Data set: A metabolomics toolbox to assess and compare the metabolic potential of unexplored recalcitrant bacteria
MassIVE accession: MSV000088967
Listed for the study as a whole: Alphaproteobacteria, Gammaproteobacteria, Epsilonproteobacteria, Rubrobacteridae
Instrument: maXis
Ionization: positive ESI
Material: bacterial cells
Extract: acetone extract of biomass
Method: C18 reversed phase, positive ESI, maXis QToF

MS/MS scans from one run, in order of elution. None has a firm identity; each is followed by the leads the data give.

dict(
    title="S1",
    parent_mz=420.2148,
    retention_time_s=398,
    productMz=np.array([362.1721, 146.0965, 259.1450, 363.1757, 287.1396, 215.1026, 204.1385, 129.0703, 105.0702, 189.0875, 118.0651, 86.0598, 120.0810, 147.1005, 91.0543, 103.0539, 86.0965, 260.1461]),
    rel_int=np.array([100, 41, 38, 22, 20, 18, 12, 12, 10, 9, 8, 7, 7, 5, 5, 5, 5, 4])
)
Fragments with one fitting formula: 146.0965 C10H12N+, 129.0703 C10H9+, 120.0810 C8H10N+, 118.0651 C8H8N+, 105.0702 C8H9+, 91.0543 C7H7+, 86.0598 C4H8NO+.

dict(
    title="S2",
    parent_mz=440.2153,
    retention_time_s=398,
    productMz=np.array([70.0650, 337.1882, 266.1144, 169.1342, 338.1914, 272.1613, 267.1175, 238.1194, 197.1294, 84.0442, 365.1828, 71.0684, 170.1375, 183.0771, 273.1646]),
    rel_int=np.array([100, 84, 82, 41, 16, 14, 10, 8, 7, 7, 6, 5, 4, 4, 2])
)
Fragments with one fitting formula: 84.0442 C4H6NO+, 70.0650 C4H8N+.

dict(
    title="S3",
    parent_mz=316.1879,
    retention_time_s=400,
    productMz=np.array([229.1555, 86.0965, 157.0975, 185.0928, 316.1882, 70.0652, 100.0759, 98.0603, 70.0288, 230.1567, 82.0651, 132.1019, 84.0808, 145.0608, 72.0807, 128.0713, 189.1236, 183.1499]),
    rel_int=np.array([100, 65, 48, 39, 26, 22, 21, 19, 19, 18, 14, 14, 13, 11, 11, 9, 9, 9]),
    ion=["C11H21N2O3+", "C5H12N+", "C7H13N2O2+", "C8H13N2O3+", "precursor", "C4H8N+", "C5H10NO+", "C5H8NO+", "C3H4NO+", "", "C5H8N+", "C6H14NO2+", "C5H10N+", "C5H9N2O3+", "C4H10N+", "C6H10NO2+", "C8H17N2O3+", "C10H19N2O+"]
)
Ion C14H26N3O5+, likely [M+H]+ of C14H25N3O5; structure open. Confidence 0.97.
Candidates for C14H25N3O5 [M+H]+, with the chance of each: Ser-Pro-Ile, CCC(C)C(NC(=O)C1CCCN1C(=O)C(N)CO)C(=O)O 0.30; Ser-Pro-Leu, CC(C)CC(NC(=O)C1CCCN1C(=O)C(N)CO)C(=O)O 0.09; none of these 0.61

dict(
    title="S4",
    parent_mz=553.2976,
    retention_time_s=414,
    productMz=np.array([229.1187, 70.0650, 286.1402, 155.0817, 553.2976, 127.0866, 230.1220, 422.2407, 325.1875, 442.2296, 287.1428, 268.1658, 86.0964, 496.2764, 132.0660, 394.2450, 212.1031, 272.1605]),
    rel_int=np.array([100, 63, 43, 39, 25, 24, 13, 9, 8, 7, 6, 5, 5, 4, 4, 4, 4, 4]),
    ion=["", "C4H8N+", "C12H20N3O5+", "C7H11N2O2+", "precursor", "C6H11N2O+", "", "C20H32N5O5+", "", "C19H32N5O7+", "", "C13H22N3O3+", "C5H12N+", "C23H38N5O7+", "C5H10NO3+", "", "", ""]
)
Ion C25H41N6O8+, likely [M+H]+ of C25H40N6O8; structure open. Likely class: Polypeptides. Confidence 0.88.

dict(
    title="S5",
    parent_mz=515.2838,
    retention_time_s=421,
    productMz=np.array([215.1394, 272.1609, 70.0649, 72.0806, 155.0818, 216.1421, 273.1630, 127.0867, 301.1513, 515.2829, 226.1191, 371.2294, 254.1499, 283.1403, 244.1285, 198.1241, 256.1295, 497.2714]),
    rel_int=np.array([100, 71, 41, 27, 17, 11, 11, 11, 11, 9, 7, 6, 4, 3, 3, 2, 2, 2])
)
Fragments with one fitting formula: 72.0806 C4H10N+, 70.0649 C4H8N+.

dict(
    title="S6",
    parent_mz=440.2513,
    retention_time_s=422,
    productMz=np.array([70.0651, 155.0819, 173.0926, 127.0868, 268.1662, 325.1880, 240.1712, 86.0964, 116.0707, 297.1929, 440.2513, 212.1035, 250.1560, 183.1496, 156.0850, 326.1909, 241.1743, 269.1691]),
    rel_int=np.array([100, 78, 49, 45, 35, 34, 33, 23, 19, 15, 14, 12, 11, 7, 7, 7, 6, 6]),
    ion=["C4H8N+", "C7H11N2O2+", "C7H13N2O3+", "C6H11N2O+", "C13H22N3O3+", "C15H25N4O4+", "C12H22N3O2+", "C5H12N+", "C5H10NO2+", "C14H25N4O3+", "precursor", "C9H14N3O3+", "C13H20N3O2+", "C10H19N2O+", "", "", "", ""]
)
Tentatively CC(C)CC(NC(=O)C1CCCN1C(=O)CN)C(=O)NCC(=O)N1CCCC1C(=O)O or a related isomer (C20H33N5O6, [M+H]+). Likely class: Polypeptides. Confidence 0.53.
Candidates for C20H33N5O6 [M+H]+, with the chance of each: CC(C)CC(NC(=O)C1CCCN1C(=O)CN)C(=O)NCC(=O)N1CCCC1C(=O)O 0.53; CCC(C)C(NC(=O)C1CCCN1C(=O)CN)C(=O)NCC(=O)N1CCCC1C(=O)O 0.14; none of these 0.33

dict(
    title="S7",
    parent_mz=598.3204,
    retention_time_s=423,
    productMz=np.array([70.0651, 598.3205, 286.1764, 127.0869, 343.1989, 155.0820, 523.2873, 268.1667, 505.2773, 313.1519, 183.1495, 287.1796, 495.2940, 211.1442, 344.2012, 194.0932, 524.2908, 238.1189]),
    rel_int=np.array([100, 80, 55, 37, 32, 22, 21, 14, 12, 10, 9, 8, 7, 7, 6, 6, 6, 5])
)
Losses from the precursor: C2H5NO2 to 523.2873. Fragments with one fitting formula: 70.0651 C4H8N+.

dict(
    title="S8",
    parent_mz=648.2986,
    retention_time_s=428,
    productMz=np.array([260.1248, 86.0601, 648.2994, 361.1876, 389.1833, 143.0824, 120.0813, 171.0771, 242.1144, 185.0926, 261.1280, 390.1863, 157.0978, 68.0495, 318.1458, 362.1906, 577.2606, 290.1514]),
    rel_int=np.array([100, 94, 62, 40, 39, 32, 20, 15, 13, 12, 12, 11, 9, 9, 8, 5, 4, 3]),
    ion=["", "C4H8NO+", "precursor", "", "", "C6H11N2O2+", "C8H10N+", "C7H11N2O3+", "", "C8H13N2O3+", "", "", "C7H13N2O2+", "C4H6N+", "", "", "C26H37N6O9+", ""]
)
Ion C29H42N7O10+, likely [M+H]+ of C29H41N7O10; structure open. Confidence 0.86.
